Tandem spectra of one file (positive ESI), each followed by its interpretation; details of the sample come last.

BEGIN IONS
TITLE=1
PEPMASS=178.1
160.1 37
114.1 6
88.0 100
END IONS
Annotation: Tentative composition C6H12NO3S+. A better scan would help confirm this. Elutes at 7.2 min. CE 35.

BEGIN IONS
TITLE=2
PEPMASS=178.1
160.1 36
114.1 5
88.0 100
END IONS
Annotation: Tentative composition C6H12NO3S+. A better scan would help confirm this. Elutes at 7.3 min. CE 35.

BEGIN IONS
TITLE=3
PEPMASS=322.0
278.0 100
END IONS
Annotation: Likely inorganic or metal-containing ion. (p = 0.65). Elutes at 7.3 min. CE 35.

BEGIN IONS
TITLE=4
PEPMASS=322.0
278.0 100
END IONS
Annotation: Likely inorganic or metal-containing ion. (p = 0.65). Elutes at 7.9 min. CE 35.

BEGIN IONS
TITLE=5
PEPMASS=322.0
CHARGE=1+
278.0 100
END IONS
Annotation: Likely inorganic or metal-containing ion. (p = 0.65). Elutes at 8.0 min. CE 35.

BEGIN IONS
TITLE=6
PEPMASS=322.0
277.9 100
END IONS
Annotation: Likely inorganic or metal-containing ion. (p = 0.65). Elutes at 8.1 min. CE 35.

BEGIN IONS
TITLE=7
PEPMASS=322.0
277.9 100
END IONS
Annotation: Likely inorganic or metal-containing ion. (p = 0.65). Elutes at 8.6 min. CE 35.

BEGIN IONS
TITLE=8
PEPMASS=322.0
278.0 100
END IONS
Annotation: Likely inorganic or metal-containing ion. (p = 0.65). Elutes at 8.7 min. CE 35.

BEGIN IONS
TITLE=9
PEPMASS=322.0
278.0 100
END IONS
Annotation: Likely inorganic or metal-containing ion. (p = 0.65). Elutes at 8.7 min. CE 35.

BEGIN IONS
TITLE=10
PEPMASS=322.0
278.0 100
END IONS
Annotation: Likely inorganic or metal-containing ion. (p = 0.65). Elutes at 8.8 min. CE 35.

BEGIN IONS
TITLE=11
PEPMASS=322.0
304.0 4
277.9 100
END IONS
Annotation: Likely inorganic or metal-containing ion. (p = 0.65). Elutes at 8.8 min. CE 35.

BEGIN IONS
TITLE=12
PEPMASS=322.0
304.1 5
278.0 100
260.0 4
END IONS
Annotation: Likely inorganic or metal-containing ion. (p = 0.65). Elutes at 8.8 min. CE 35.

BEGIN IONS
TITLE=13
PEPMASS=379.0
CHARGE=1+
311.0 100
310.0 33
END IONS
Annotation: Likely inorganic or metal-containing ion. A better scan would help confirm this. (p = 0.78). Elutes at 9.1 min. CE 35.

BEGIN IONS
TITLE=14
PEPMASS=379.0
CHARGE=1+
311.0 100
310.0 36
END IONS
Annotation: Likely inorganic or metal-containing ion. A better scan would help confirm this. (p = 0.78). Elutes at 9.1 min. CE 35.

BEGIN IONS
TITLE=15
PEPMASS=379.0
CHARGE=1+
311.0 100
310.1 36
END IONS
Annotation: Likely inorganic or metal-containing ion. A better scan would help confirm this. (p = 0.78). Elutes at 9.4 min. CE 35.

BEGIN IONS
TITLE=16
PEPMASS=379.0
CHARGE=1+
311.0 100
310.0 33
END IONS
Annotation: Likely inorganic or metal-containing ion. A better scan would help confirm this. (p = 0.78). Elutes at 9.5 min. CE 35.

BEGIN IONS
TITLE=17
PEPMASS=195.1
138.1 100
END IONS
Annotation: Tentative composition C8H11N4O2+. A better scan would help confirm this. Elutes at 9.5 min. CE 35.

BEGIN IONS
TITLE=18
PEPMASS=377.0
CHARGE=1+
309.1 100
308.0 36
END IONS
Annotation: Likely inorganic or metal-containing ion. A better scan would help confirm this. (p = 0.78). Elutes at 9.6 min. CE 35.

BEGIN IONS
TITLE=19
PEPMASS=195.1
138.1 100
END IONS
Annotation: Tentative composition C8H11N4O2+. A better scan would help confirm this. Elutes at 9.6 min. CE 35.

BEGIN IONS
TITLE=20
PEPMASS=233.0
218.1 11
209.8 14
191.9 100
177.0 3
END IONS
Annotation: Likely inorganic or metal-containing ion. A better scan would help confirm this. (p = 0.78). Elutes at 9.7 min. CE 35.

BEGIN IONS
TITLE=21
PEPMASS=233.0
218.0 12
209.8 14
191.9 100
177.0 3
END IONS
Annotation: Likely inorganic or metal-containing ion. (p = 0.65). Elutes at 9.8 min. CE 35.

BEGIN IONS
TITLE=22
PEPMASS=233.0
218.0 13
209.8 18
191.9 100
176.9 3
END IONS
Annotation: Likely inorganic or metal-containing ion. A better scan would help confirm this. (p = 0.77). Elutes at 9.8 min. CE 35.

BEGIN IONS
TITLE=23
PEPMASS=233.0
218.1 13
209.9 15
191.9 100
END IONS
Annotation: Likely inorganic or metal-containing ion. (p = 0.65). Elutes at 9.9 min. CE 35.

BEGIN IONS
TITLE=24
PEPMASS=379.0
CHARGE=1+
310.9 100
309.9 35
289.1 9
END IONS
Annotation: Likely inorganic or metal-containing ion. (p = 0.65). Elutes at 9.9 min. CE 35.

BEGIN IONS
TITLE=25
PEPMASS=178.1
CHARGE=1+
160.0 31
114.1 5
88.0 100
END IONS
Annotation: Tentative composition C6H12NO3S+. Class: Carboxylic acids and derivatives. (p = 0.65). Elutes at 10.0 min. CE 35.
Ranked candidates for C6H11NO3S [M+H]+: S-(1-Propenyl)-cysteine sulfoxide, CC=C[S+]([O-])CC(N)C(=O)O 13%; not listed 87%

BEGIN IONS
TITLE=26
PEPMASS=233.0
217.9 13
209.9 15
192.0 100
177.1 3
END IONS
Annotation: Likely inorganic or metal-containing ion. (p = 0.65). Elutes at 10.1 min. CE 35.

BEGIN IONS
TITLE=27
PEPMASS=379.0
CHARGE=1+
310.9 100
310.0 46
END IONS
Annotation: Likely inorganic or metal-containing ion. A better scan would help confirm this. (p = 0.78). Elutes at 10.1 min. CE 35.

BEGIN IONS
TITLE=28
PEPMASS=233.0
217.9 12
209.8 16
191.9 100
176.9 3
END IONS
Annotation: Likely inorganic or metal-containing ion. (p = 0.65). Elutes at 10.2 min. CE 35.

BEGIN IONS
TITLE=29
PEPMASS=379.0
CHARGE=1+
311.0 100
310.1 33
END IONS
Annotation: Likely inorganic or metal-containing ion. A better scan would help confirm this. (p = 0.78). Elutes at 10.3 min. CE 35.

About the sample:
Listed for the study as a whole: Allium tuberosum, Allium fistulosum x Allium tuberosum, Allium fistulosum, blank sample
MS platform: LTQ-FT (Thermo Fisher Scientific)
Run details: cultivar: Nissatonegi; tissue: leaf; organism: Allium fistulosum
Dataset: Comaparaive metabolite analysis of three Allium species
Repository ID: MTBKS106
